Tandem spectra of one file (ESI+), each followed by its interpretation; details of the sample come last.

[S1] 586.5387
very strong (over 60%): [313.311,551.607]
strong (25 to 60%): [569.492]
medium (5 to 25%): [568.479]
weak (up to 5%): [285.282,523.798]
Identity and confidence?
Best ion formula, uncertain: C35H72NO5+. RT 61.0 min.

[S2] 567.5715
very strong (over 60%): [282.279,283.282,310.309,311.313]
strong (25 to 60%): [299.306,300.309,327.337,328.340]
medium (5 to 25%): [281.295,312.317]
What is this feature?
Ion formula C36H73N2O2+; adduct and structure open. What was isolated is the M+2 isotope of that ion. RT 60.3 min.

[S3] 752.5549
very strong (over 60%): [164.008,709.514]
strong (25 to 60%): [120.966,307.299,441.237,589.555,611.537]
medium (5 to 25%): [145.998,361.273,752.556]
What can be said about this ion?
Precursor loses C2H8NO4P to 611.537. Formula: undetermined. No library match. RT 60.8 min.

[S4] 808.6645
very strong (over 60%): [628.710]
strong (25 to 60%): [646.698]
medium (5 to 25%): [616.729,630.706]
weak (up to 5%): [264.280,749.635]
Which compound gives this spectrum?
Ion formula C48H90NO8+; adduct and structure open. This scan alone may not settle the call. Some main peaks are unassigned, so the spectrum may be mixed. RT 60.4 min.

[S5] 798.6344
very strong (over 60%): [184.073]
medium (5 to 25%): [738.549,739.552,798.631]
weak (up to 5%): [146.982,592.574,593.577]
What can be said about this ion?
Tentatively the lipid PC O-38:3 (C46H88NO7P, [M+H]+). This scan alone may not settle the call. RT 61.4 min.

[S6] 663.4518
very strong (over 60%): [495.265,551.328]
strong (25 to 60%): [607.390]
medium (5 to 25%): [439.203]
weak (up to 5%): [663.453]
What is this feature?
Precursor loses C4H8 to 607.390. Assigned ions: 607.390 C38H56O4P+, 551.328 C34H48O4P+, 495.265 C30H40O4P+. [M+H]+ of C42H63O4P; probably Tris(2,4-di-tert-butylphenyl)phosphate, CC(C)(C)c1ccc(OP(=O)(Oc2ccc(C(C)(C)C)cc2C(C)(C)C)Oc2ccc(C(C)(C)C)cc2C(C)(C)C)c(C(C)(C)C)c1 or a near isomer. Likely class: Organic phosphoric acids and derivatives. RT 60.8 min.
Ranked candidates for C42H63O4P [M+H]+: Tris(2,4-di-tert-butylphenyl)phosphate, CC(C)(C)c1ccc(OP(=O)(Oc2ccc(C(C)(C)C)cc2C(C)(C)C)Oc2ccc(C(C)(C)C)cc2C(C)(C)C)c(C(C)(C)C)c1 0.40; tris(3,5-ditert-butylphenyl) phosphate, CC(C)(C)c1cc(OP(=O)(Oc2cc(C(C)(C)C)cc(C(C)(C)C)c2)Oc2cc(C(C)(C)C)cc(C(C)(C)C)c2)cc(C(C)(C)C)c1 0.04; other 0.56

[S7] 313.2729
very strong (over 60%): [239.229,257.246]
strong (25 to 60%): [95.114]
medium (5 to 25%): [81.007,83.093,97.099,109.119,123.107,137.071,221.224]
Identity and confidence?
Ion formula C19H37O3+; adduct and structure open. Some main peaks are unassigned, so the spectrum may be mixed. RT 61.4 min.

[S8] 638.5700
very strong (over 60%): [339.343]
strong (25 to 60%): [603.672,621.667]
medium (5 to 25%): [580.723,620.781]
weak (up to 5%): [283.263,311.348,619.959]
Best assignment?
Likely inorganic or metal-containing ion. RT 61.6 min.

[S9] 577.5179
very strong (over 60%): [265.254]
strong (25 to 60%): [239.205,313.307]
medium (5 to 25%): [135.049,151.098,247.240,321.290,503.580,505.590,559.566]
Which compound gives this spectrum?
Best ion formula, uncertain: C37H69O4+. RT 61.3 min.

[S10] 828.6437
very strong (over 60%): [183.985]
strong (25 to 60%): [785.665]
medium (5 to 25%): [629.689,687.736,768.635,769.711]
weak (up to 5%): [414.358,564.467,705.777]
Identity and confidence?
Best ion formula, uncertain: C47H91NO8P+. This scan alone may not settle the call. Some main peaks are unassigned, so the spectrum may be mixed. RT 60.8 min.

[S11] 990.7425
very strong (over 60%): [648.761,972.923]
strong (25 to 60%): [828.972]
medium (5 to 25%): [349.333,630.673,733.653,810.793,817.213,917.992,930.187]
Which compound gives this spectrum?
Best ion formula, uncertain: C54H104NO14+. Another ion of the same compound would help confirm this. RT 61.5 min.

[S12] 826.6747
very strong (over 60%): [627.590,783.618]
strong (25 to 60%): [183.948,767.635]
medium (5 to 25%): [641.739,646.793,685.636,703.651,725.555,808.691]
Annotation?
Best ion formula, uncertain: C48H92NO9+. This scan alone may not settle the call. RT 60.4 min.

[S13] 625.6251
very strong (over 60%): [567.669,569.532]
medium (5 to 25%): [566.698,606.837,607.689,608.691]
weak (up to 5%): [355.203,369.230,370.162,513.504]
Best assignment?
Likely inorganic or metal-containing ion. RT 60.4 min.

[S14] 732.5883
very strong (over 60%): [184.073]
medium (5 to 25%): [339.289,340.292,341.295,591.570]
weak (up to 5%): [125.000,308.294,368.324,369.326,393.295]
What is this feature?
Precursor loses C2H8NO4P to 591.570. Best ion formula, uncertain: C41H83NO7P+. Likely class: Glycerophospholipids. RT 61.4 min.

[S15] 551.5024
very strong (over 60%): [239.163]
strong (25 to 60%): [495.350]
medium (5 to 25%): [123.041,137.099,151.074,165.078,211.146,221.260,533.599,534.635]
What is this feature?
Best ion formula, uncertain: C35H67O4+. This scan alone may not settle the call. RT 61.1 min.

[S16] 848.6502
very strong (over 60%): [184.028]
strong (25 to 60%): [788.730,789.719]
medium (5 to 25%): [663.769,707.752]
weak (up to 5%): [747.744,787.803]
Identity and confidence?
Best ion formula, uncertain: C50H91NO7P+. This scan alone may not settle the call. RT 60.9 min.

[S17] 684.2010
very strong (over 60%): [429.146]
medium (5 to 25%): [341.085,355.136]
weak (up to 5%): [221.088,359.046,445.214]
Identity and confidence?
Likely siloxane background ion. This scan alone may not settle the call. RT 61.2 min.

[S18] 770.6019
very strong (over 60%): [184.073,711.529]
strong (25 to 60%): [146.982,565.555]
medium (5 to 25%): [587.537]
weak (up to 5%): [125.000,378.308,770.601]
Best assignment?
Precursor loses C3H9N to 711.529. Peaks explained: 711.529 C39H77NaO7P+, 565.555 C37H73O3+, 146.982 C2H5NaO4P+. Best ion formula, uncertain: C42H86NNaO7P+. RT 61.0 min.

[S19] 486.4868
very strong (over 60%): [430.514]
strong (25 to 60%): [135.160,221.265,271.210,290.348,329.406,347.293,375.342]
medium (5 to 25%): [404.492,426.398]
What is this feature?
Best ion formula, uncertain: C30H64NO3+. This scan alone may not settle the call. Some main peaks are unassigned, so the spectrum may be mixed. RT 61.2 min.

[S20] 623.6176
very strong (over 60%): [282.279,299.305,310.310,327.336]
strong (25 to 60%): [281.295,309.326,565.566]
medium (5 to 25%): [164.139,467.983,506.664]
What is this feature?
Best ion formula, uncertain: C38H79N4O2+. This scan alone may not settle the call. RT 60.2 min.
Ranked candidates for C38H78N4O2 [M+H]+: CCCCCCCCCCCCCCCC(=O)NCCNCCNCCNC(=O)CCCCCCCCCCCCCCC 0.27; other 0.73

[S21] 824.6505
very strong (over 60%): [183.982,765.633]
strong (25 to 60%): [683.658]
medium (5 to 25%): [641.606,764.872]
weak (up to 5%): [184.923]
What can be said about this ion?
Ion formula C48H91NO7P+; adduct and structure open. This scan alone may not settle the call. RT 60.6 min.

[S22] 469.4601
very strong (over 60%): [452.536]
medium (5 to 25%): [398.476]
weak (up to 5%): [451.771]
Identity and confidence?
Best ion formula, uncertain: C30H61O3+. This scan alone may not settle the call. Some main peaks are unassigned, so the spectrum may be mixed. RT 61.3 min.

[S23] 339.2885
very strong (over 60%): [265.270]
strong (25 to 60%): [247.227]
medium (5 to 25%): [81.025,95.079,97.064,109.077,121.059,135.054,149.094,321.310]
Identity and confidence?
Ion formula C21H39O3+; adduct and structure open. This scan alone may not settle the call. Some main peaks are unassigned, so the spectrum may be mixed. RT 61.4 min.

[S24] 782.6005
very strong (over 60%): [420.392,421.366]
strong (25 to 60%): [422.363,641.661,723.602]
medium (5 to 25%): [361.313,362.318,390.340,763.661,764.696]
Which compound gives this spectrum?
Best ion formula, uncertain: C45H85NO7P+. This scan alone may not settle the call. RT 61.1 min.

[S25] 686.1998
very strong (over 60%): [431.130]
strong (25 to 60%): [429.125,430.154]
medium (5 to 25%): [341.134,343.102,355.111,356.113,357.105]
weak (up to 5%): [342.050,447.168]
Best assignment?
Likely siloxane background ion. This scan alone may not settle the call. RT 61.2 min.

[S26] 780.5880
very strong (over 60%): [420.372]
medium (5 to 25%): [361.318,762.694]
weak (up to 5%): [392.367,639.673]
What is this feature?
Ion formula C45H83NO7P+; adduct and structure open. This scan alone may not settle the call. RT 61.2 min.

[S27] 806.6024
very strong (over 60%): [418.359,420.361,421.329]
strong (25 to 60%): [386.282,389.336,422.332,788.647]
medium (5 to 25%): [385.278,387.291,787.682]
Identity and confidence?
Fragment formulas: 421.329 C26H45O4+, 386.282 C21H41NO3P+. Best ion formula, uncertain: C47H85NO7P+. RT 60.5 min.

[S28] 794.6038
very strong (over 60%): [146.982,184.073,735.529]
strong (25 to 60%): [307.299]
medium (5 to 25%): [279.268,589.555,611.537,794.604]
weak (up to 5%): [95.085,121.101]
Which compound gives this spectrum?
Tentatively the lipid PC O-36:2 (C44H86NO7P, [M+Na]+). RT 60.8 min.

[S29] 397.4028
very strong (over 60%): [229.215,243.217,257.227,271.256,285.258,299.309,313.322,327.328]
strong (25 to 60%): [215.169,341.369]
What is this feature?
Best ion formula, uncertain: C26H53O2+. Some main peaks are unassigned, so the spectrum may be mixed. RT 61.2 min.

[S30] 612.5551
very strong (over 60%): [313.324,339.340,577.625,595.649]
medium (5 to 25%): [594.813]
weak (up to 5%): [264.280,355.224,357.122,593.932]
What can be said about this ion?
Best ion formula, uncertain: C37H74NO5+. This scan alone may not settle the call. Some main peaks are unassigned, so the spectrum may be mixed. RT 61.2 min.

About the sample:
Sample origin: Homo sapiens
Mass spectrometer: LTQ Orbitrap Velos
Study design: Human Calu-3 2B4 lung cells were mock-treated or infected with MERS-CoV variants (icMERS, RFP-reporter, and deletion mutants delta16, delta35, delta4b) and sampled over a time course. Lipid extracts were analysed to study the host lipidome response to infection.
Method: lipidomics, positive mode
Treatment: MERS-CoV delta4b mutant infection
Time: 12 hours
Material: Calu-3 2B4 cells
Study: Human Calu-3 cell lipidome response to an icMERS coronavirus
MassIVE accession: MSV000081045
